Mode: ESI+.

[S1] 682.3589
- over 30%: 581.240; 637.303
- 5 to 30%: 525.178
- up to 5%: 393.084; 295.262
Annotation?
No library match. No formula scored well. RT = 22.2 min

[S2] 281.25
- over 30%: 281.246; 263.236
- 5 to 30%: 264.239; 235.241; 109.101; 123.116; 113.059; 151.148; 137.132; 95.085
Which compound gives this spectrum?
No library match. No formula scored well. RT = 22.3 min

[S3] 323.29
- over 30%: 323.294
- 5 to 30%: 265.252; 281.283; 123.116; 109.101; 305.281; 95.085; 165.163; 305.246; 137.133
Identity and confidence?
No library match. No formula scored well. By mass alone: 123.116 C9H15+, 109.101 C8H13+, 95.085 C7H11+. RT = 22.3 min

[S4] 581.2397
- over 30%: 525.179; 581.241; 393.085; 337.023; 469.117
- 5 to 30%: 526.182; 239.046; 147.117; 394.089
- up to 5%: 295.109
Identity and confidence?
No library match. No formula scored well. By mass alone: 147.117 C11H15+. RT = 22.5 min

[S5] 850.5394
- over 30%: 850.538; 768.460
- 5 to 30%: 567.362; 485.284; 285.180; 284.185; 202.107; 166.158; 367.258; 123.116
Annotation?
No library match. No formula scored well. By mass alone: 166.158 C11H20N+, 123.116 C9H15+. RT = 22.7 min

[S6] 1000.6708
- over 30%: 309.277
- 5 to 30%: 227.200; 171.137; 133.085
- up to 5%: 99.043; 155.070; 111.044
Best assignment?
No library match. No formula scored well. By mass alone: 171.137 C10H19O2+, 133.085 C6H13O3+. RT = 23.0 min

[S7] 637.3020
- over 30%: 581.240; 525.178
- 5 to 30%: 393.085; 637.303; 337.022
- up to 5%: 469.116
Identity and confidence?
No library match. No formula scored well. RT = 23.2 min

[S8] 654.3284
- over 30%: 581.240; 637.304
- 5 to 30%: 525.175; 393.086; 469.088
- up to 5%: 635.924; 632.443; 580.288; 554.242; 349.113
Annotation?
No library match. No formula scored well. RT = 23.2 min

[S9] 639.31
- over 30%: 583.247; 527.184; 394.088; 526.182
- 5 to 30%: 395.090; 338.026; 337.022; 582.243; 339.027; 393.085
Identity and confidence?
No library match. No formula scored well. RT = 23.2 min

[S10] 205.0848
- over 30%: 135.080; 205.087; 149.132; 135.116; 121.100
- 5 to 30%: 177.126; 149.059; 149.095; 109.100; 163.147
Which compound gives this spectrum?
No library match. No formula scored well. RT = 23.2 min

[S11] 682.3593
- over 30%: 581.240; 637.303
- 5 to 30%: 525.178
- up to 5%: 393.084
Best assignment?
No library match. No formula scored well. RT = 23.3 min

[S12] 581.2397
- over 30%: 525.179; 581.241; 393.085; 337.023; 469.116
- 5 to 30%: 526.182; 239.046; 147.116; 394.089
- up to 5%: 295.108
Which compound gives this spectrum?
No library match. No formula scored well. By mass alone: 147.116 C11H15+. RT = 23.6 min

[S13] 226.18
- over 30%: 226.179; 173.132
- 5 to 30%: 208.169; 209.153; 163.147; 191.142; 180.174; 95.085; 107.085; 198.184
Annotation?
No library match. No formula scored well. By mass alone: 163.147 C12H19+, 107.085 C8H11+, 95.085 C7H11+. RT = 24.2 min

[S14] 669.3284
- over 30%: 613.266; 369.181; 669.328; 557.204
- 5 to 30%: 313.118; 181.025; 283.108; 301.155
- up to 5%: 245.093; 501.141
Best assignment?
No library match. No formula scored well. RT = 24.2 min

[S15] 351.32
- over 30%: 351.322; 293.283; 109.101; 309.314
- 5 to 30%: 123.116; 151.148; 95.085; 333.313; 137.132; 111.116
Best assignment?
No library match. No formula scored well. By mass alone: 151.148 C11H19+, 137.132 C10H17+, 123.116 C9H15+, 109.101 C8H13+, 95.085 C7H11+. RT = 24.3 min

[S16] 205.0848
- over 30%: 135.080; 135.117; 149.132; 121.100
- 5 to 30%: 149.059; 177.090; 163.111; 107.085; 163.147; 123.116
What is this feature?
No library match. No formula scored well. By mass alone: 135.080 C9H11O+, 121.100 C9H13+, 107.085 C8H11+. RT = 24.3 min

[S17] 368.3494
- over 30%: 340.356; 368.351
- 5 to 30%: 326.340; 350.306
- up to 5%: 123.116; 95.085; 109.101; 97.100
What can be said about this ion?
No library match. No formula scored well. RT = 25.0 min

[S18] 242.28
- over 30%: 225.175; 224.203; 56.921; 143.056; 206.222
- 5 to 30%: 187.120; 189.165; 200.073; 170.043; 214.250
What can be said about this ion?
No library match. No formula scored well. RT = 25.1 min

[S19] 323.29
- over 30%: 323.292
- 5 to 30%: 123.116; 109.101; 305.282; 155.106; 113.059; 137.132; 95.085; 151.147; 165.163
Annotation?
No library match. No formula scored well. By mass alone: 123.116 C9H15+, 109.101 C8H13+, 95.085 C7H11+. RT = 25.1 min

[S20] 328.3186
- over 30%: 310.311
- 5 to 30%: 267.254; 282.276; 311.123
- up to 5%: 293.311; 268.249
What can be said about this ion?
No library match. No formula scored well. RT = 25.2 min

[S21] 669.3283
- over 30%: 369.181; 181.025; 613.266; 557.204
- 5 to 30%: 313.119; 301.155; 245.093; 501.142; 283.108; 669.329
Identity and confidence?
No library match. No formula scored well. RT = 25.3 min

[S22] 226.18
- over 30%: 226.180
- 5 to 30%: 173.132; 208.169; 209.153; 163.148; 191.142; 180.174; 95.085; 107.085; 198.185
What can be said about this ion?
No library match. No formula scored well. By mass alone: 163.148 C12H19+, 107.085 C8H11+, 95.085 C7H11+. RT = 25.3 min

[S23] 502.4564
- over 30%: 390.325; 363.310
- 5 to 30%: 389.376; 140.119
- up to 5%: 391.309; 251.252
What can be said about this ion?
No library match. No formula scored well. RT = 25.5 min

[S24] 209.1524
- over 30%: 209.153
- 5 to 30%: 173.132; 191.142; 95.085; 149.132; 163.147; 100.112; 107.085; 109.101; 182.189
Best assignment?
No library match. No formula scored well. By mass alone: 163.147 C12H19+, 149.132 C11H17+, 107.085 C8H11+, 100.112 C6H14N+, 95.085 C7H11+. RT = 25.7 min

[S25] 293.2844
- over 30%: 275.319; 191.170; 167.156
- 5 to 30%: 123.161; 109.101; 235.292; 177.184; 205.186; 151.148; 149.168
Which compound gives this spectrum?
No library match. No formula scored well. By mass alone: 151.148 C11H19+, 109.101 C8H13+. RT = 25.8 min

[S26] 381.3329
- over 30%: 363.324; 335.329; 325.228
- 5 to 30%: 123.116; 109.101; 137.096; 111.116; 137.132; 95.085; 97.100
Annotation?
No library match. No formula scored well. By mass alone: 137.132 C10H17+, 123.116 C9H15+, 111.116 C8H15+, 109.101 C8H13+, 95.085 C7H11+. RT = 26.3 min

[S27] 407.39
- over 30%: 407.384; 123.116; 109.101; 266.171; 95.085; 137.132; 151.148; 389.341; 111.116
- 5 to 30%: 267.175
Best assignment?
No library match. No formula scored well. By mass alone: 151.148 C11H19+, 137.132 C10H17+, 123.116 C9H15+, 109.101 C8H13+, 95.085 C7H11+. RT = 26.3 min

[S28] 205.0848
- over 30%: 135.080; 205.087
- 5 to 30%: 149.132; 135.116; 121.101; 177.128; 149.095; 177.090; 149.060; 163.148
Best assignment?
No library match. No formula scored well. By mass alone: 121.101 C9H13+. RT = 26.4 min

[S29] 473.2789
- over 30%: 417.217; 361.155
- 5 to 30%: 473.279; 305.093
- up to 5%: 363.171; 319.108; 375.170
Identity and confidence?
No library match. No formula scored well. RT = 26.4 min

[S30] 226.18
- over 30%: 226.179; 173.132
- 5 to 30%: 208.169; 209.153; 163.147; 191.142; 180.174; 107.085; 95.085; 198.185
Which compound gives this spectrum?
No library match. No formula scored well. By mass alone: 163.147 C12H19+, 107.085 C8H11+, 95.085 C7H11+. RT = 26.5 min

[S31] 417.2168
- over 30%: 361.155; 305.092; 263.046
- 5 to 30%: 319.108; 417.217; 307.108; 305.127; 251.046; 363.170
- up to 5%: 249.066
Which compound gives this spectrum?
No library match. No formula scored well. RT = 26.6 min

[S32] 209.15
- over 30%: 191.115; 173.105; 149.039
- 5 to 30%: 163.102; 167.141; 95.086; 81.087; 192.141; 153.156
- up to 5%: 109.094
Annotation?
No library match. No formula scored well. RT = 26.7 min

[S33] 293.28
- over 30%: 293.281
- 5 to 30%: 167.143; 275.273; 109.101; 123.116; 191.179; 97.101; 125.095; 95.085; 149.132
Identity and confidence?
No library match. No formula scored well. RT = 26.8 min

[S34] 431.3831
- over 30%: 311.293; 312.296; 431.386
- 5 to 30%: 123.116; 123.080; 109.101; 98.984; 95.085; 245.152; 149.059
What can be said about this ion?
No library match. No formula scored well. By mass alone: 123.116 C9H15+, 109.101 C8H13+, 95.085 C7H11+. RT = 26.8 min

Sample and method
Organism or sample type: Homo sapiens
Mass spectrometer: LTQ Orbitrap Velos
Preparation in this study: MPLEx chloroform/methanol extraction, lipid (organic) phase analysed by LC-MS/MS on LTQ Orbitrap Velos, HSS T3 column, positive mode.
Extract: MPLEx chloroform phase (lipids)
Material: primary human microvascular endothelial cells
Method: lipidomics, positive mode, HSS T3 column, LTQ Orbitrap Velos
Time: 48 h
Treatment: mock infection
Project: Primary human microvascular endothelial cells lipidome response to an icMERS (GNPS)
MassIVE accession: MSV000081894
